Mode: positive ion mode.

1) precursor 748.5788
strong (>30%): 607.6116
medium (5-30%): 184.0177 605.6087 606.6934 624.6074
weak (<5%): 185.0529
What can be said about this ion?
Best ion formula, uncertain: C41H81NO8P+. What was isolated is the M+2 isotope of that ion. Eluted at 1349 s.

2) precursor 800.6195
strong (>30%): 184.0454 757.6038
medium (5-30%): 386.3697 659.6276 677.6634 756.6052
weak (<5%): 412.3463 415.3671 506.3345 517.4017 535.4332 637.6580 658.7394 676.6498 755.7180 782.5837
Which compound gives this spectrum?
A weak lead: PE 40:2, C45H86NO8P, [M+H]+. Estimated probability 0.69. Eluted at 1306 s.

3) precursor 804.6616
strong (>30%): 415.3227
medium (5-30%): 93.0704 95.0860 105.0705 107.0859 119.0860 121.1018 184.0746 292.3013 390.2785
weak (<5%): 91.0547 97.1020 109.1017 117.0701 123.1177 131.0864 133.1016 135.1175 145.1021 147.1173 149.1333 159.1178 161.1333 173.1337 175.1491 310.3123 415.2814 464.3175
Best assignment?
By mass alone: 121.1018 C9H13+, 119.0860 C9H11+, 107.0859 C8H11+, 105.0705 C8H9+, 95.0860 C7H11+, 93.0704 C7H9+. No formula scored well. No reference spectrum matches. Eluted at 1313 s.

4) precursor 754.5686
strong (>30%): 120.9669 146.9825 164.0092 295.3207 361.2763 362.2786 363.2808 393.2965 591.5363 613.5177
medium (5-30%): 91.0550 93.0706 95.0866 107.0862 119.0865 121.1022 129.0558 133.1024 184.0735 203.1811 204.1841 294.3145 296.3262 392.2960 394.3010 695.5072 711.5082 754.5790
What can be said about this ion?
By mass alone: 133.1024 C10H13+, 129.0558 C6H9O3+, 121.1022 C9H13+, 119.0865 C9H11+, 107.0862 C8H11+, 95.0866 C7H11+, 93.0706 C7H9+, 91.0550 C7H7+. Possible markers: 91.0550 (benzyl or tropylium). No formula scored well. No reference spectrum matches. Eluted at 1323 s.

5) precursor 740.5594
strong (>30%): 146.9826 [C2H5NaO4P+] 279.2698 [C19H35O+] 681.4868 [C37H71NaO7P+ loss of C3H9N]
medium (5-30%): 95.0860 [C7H11+] 97.0653 [C6H9O+] 164.0093 [C2H8NNaO4P+] 535.5115 [C35H67O3+] 557.4936 599.5045 740.5604 [C40H80NNaO7P+ (precursor)]
weak (<5%): 93.0703 97.1017 [C7H13+] 107.0861 109.1018 [C8H13+] 111.1174 120.9667 121.1018 [C9H13+] 123.1175 135.1177 137.1332 149.1333 219.2121 237.2225 239.2384 257.2491 261.2593 577.5223 [C37H69O4+]
Which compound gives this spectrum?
C40H80NNaO7P+; most likely C40H80NO7P as [M+Na]+. No structure assigned. Estimated probability 0.88. Eluted at 1284 s.

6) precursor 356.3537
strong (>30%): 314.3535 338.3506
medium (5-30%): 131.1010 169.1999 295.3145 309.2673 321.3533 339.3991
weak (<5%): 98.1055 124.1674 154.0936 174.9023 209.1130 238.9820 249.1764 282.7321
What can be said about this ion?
Best ion formula, uncertain: C22H46NO2+. Some main peaks are unassigned, so the spectrum may be mixed. Eluted at 1327 s.

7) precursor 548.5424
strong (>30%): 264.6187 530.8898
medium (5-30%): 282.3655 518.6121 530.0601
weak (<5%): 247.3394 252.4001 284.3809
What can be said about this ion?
Ion formula C36H70NO2+; adduct and structure open. This scan alone may not settle the call. Some main peaks are unassigned, so the spectrum may be mixed. Eluted at 1354 s.

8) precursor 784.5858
strong (>30%): 146.9826 [C2H5NaO4P+] 579.5378 [C37H71O4+] 601.5198
medium (5-30%): 184.0744 725.5128 [C39H75NaO8P+ loss of C3H9N] 784.5865 [C42H84NNaO8P+ (precursor)]
weak (<5%): 95.0860 109.1017 123.1175 147.0030 239.2381 267.2693 441.2397 [C21H39NaO6P+] 469.2726 500.3132 506.3634 643.5690
Best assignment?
Best ion formula, uncertain: C42H84NNaO8P+. Class: Glycerophospholipids. Estimated probability 0.63. Eluted at 1329 s.

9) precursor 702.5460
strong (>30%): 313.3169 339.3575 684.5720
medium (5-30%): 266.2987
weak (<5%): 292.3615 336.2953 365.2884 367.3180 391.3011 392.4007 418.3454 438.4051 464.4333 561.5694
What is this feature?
Best ion formula, uncertain: C39H77NO7P+. This scan alone may not settle the call. Some main peaks are unassigned, so the spectrum may be mixed. Eluted at 1310 s.

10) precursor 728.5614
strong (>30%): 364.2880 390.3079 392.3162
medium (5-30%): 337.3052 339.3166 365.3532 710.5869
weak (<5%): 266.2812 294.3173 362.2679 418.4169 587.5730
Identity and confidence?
Best ion formula, uncertain: C41H79NO7P+. This scan alone may not settle the call. Eluted at 1335 s.

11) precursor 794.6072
strong (>30%): 146.9826 [C2H5NaO4P+] 184.0743 589.5585 611.5406 653.5522 735.5334 [C41H77NaO7P+ loss of C3H9N]
medium (5-30%): 95.0860 [C7H11+] 97.1017 [C7H13+] 109.1017 [C8H13+] 111.1174 [C8H15+] 120.9667 164.0093 [C2H8NNaO4P+] 630.5568 652.5387 794.6071 [C44H86NNaO7P+ (precursor)]
weak (<5%): 91.0548 93.0703 105.0704 119.0862 121.1018 123.1175 125.1330 133.1018 267.2703 307.3008 341.3059 369.3371 631.5596
Which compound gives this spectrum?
A weak lead: PC O-36:2, C44H86NO7P, [M+Na]+. Estimated probability 0.64. Eluted at 1311 s.

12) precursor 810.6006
strong (>30%): 146.9826 [C2H5NaO4P+] 605.5538 [C39H73O4+] 627.5358
medium (5-30%): 751.5288 [C41H77NaO8P+ loss of C3H9N] 810.6027 [C44H86NNaO8P+ (precursor)]
weak (<5%): 95.0860 97.1018 109.1018 147.0029 184.0740 265.2539 267.2697 467.2558 [C23H41NaO6P+] 469.2709 504.3484 506.3611 526.3306
Identity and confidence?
Best ion formula, uncertain: C44H86NNaO8P+. This scan alone may not settle the call. Estimated probability 0.84. Eluted at 1338 s.

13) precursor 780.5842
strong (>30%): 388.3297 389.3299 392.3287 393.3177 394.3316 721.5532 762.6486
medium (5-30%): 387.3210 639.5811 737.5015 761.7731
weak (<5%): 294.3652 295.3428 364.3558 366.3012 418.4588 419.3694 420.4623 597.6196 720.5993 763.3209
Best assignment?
Best ion formula, uncertain: C45H81NO7P+. What was isolated is the M+2 isotope of that ion. Eluted at 1326 s.

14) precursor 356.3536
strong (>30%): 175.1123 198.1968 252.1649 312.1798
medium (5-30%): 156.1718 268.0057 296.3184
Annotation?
Best ion formula, uncertain: C22H46NO2+. Some main peaks are unassigned, so the spectrum may be mixed. Eluted at 1286 s.

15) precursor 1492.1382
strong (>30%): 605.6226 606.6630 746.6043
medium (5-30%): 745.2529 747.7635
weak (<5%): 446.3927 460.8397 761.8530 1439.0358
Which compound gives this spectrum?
Best ion formula, uncertain: C82H161N2O16P2+. This ion alone may not settle the call. Some main peaks are unassigned, so the spectrum may be mixed. Eluted at 1351 s.

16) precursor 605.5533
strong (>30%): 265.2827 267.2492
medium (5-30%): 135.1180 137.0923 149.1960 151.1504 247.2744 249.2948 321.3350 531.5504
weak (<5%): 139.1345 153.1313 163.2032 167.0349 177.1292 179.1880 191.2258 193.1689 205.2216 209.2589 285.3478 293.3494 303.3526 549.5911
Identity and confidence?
Best ion formula, uncertain: C39H73O4+. Some main peaks are unassigned, so the spectrum may be mixed. Eluted at 1350 s.

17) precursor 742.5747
strong (>30%): 537.5273 [C35H69O3+] 683.5026 [C37H73NaO7P+ loss of C3H9N]
medium (5-30%): 146.9827 [C2H5NaO4P+] 559.5092 742.5764 [C40H82NNaO7P+ (precursor)]
weak (<5%): 239.2384
Best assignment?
C40H82NNaO7P+; most likely C40H82NO7P as [M+Na]+. No structure assigned. Class: Glycerophospholipids. Estimated probability 0.95. Eluted at 1299 s.

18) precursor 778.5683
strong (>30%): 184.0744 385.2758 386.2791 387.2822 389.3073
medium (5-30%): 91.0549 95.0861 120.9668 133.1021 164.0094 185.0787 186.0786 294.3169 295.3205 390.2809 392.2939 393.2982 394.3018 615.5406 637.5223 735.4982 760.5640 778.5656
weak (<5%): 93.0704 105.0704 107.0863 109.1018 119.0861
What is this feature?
Best ion formula, uncertain: C45H79NO7P+. What was isolated is the M+2 isotope of that ion. Estimated probability 0.60. Eluted at 1298 s.

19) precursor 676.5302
strong (>30%): 313.3116 [C20H41O2+] 392.3283 658.5707
medium (5-30%): 285.2669
weak (<5%): 284.3496 438.3325
Which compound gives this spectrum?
C37H75NO7P+; most likely C37H74NO7P as [M+H]+. No structure assigned. Class: Glycerophospholipids. This scan alone may not settle the call. Estimated probability 0.93. Eluted at 1308 s.

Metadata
Organism or sample type: Homo sapiens
MS platform: LTQ Orbitrap Velos
Run details: time: 48 h; strain: HEK293T; material: cells
Data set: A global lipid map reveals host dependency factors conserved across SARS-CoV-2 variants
